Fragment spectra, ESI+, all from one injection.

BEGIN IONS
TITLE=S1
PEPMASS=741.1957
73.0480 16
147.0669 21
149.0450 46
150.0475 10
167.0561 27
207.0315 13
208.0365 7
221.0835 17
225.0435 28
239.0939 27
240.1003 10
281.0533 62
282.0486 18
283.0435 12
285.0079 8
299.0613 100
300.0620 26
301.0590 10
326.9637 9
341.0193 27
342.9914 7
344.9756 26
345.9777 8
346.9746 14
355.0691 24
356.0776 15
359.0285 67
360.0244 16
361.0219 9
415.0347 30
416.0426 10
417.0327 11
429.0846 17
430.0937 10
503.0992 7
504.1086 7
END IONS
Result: Small ions: 167.0561 C6H7N4O2+, 147.0669 C7H7N4+. It comes off at 601 s.

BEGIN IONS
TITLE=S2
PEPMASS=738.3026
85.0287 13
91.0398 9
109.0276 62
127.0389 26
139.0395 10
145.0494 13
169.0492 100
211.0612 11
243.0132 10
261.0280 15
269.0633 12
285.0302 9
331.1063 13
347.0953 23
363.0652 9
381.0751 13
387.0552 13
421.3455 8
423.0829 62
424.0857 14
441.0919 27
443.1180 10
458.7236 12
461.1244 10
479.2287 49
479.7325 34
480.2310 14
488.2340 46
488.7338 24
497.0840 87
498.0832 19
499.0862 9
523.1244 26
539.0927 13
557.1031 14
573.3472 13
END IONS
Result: Small ions: 139.0395 C7H7O3+, 127.0389 C6H7O3+, 85.0287 C4H5O2+. It comes off at 299 s.

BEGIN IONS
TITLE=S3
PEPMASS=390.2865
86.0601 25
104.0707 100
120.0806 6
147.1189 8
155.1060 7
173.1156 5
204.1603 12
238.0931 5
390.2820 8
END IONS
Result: Small ions: 120.0806 C8H10N+, 104.0707 C4H10NO2+, 86.0601 C4H8NO+. Candidate ion formulas, none certain: C20H40NO6+ (score 0.33, explains 68%). It comes off at 251 s.

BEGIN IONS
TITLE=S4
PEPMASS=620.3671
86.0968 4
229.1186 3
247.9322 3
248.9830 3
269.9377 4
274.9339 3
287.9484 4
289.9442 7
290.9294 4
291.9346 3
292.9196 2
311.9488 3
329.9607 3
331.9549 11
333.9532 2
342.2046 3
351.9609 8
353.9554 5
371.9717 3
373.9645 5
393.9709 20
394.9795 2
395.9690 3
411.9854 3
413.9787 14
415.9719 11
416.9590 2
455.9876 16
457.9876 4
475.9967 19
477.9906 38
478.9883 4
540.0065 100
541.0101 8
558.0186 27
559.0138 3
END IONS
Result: Ion formula probably C31H50N5O8+. A better scan would help confirm this. Much of the strong signal is not assigned to this ion. It comes off at 257 s.

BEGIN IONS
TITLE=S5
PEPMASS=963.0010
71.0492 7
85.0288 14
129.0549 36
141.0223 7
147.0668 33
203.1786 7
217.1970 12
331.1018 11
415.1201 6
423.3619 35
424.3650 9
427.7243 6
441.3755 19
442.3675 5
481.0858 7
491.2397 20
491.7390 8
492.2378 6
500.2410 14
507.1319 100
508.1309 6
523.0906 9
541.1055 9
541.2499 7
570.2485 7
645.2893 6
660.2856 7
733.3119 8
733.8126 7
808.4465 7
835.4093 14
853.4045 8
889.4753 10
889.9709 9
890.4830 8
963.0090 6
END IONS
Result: Small ions: 147.0668 C7H7N4+, 129.0549 C6H9O3+, 85.0288 C4H5O2+, 71.0492 C4H7O+. It comes off at 323 s.

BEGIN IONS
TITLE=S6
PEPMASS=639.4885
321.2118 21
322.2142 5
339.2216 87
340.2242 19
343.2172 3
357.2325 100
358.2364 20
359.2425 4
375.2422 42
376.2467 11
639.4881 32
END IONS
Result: Candidate ion formulas, none certain: C34H73O6P2+ (score 0.34, explains 88%). It comes off at 434 s.

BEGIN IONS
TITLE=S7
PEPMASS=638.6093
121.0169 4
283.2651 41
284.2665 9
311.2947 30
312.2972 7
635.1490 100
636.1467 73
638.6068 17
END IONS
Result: Ion formula probably C40H80NO4+. A better scan would help confirm this. Much of the strong signal is not assigned to this ion. It comes off at 542 s.

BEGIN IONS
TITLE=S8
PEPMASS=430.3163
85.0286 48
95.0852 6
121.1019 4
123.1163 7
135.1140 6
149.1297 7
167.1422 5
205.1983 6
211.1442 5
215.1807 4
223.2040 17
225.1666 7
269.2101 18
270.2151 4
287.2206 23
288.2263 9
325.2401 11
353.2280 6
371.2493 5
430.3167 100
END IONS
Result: Ion formula probably C23H44NO6+. A better scan would help confirm this. It comes off at 313 s.

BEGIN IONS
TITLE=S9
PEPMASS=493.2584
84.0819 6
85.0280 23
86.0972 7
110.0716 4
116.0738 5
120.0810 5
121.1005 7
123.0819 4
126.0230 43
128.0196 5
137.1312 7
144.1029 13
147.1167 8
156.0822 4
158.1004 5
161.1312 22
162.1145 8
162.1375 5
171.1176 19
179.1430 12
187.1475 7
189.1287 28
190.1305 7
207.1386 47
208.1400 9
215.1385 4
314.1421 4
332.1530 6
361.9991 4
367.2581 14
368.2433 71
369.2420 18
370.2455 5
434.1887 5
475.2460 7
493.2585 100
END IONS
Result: Small ions: 147.1167 C11H15+, 120.0810 C8H10N+, 110.0716 C5H8N3+, 85.0280 C4H5O2+. It comes off at 230 s.

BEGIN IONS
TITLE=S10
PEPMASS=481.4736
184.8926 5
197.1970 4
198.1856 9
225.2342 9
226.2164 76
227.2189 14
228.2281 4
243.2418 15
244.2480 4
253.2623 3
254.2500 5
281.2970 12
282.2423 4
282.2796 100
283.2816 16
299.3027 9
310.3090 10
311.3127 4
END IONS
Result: Candidate ion formulas, none certain: C30H61N2O2+ (score 0.38, explains 38%). It comes off at 603 s.

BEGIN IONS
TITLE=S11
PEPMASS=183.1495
72.0815 100 C4H10N+
73.0851 14
97.9692 19
97.9922 5
110.0373 6
123.0079 9
END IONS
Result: Ion formula probably C10H19N2O+. Estimated probability 0.84. It comes off at 228 s.

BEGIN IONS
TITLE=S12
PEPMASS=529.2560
120.0805 4 C8H10N+
144.1031 13
148.0041 100 C2H7NNaO3S+
149.0043 6
171.1191 5
260.1632 16 C14H23NNaO2+
335.2410 5 C21H35OS+
344.1813 4
345.1646 20
346.1706 6
351.2362 6 C21H35O2S+
368.1477 26
369.1522 6
400.1729 16
470.1834 25 C20H33NNaO8S+
471.1841 8
472.1831 4
529.2584 50 precursor
END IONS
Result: Ion formula probably C23H42N2NaO8S+. Estimated probability 0.65. It comes off at 244 s.

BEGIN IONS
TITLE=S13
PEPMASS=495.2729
85.0284 21 C4H5O2+
108.0102 4
126.0219 36 C2H8NO3S+
139.1478 4 C10H19+
144.1004 7
149.1301 9
163.1485 31 C12H19+
181.0526 7 C6H13O4S+
181.1611 15
199.1706 11
209.1573 6
227.1602 7
229.1569 4
245.1751 19 C13H25O4+
283.1894 26
306.1730 9 C14H28NO4S+
311.1900 10
316.1548 19
317.1508 4
330.2047 4
334.1665 13
359.1595 6
369.2781 23
370.2597 67 C20H36NO5+
371.2619 16
372.2621 5
495.2735 100 precursor
END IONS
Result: Likely formula C22H42N2O8S ([M+H]+, ion C22H43N2O8S+). Estimated probability 0.86. It comes off at 235 s.
Structure candidates for C22H42N2O8S [M+H]+, most likely first: C[N+](C)(C)CC(CC(=O)[O-])OC(=O)CCCCCCCCCCCC(=O)NCCS(=O)(=O)O (in silico) (0.21); none of these (0.79)

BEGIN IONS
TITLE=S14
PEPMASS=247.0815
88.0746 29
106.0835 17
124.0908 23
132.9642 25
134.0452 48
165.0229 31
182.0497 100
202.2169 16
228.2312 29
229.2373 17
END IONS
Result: Ion formula C10H15O7+; adduct and structure open. Possibly formed in the source. It comes off at 274 s.

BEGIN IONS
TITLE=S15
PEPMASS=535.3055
85.0293 19 C4H5O2+
93.0687 6
95.0847 5 C7H11+
107.0841 4
119.0860 4 C9H11+
121.1013 11 C9H13+
126.0226 38 C2H8NO3S+
133.1015 7 C10H13+
135.1169 9 C10H15+
137.0957 5 C9H13O+
144.1023 12 C7H14NO2+
147.1163 5 C11H15+
148.0027 3
152.0777 3
162.1116 5 C7H16NO3+
203.1820 7 C12H27S+
213.1648 7 C16H21+
214.1729 3
221.1910 4 C15H25O+
231.1739 10 C16H23O+
232.1778 3
249.1850 20 C16H25O2+
250.1911 6
333.2062 5
351.2145 5
352.2166 3 C16H34NO5S+
356.1906 3
374.2059 3
375.2063 4
409.1760 7
409.3102 14
410.1892 4
410.2899 69 C23H40NO5+
411.2953 13
412.2928 6
535.3044 100 precursor
END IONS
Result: Likely formula C25H46N2O8S ([M+H]+, ion C25H47N2O8S+). Estimated probability 0.79. It comes off at 272 s.
Structure candidates for C25H46N2O8S [M+H]+, most likely first: C[N+](C)(C)CC(CC(=O)[O-])OC(=O)CCCCCCCC=CCCCCCC(=O)NCCS(=O)(=O)O (in silico) (0.18); none of these (0.82)

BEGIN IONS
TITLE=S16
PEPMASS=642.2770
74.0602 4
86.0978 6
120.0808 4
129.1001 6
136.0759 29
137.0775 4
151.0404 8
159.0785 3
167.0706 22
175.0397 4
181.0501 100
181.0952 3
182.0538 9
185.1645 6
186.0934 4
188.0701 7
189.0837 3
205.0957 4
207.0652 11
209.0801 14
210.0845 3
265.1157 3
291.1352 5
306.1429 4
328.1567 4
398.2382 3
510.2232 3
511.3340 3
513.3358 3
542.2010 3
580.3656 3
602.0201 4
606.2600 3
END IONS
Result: Small ions: 167.0706 C9H11O3+, 136.0759 C8H10NO+. It comes off at 230 s.

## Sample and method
Organism: Acinonyx jubatus
Instrument: maXis
Run details: material: feces; health: healthy
Study: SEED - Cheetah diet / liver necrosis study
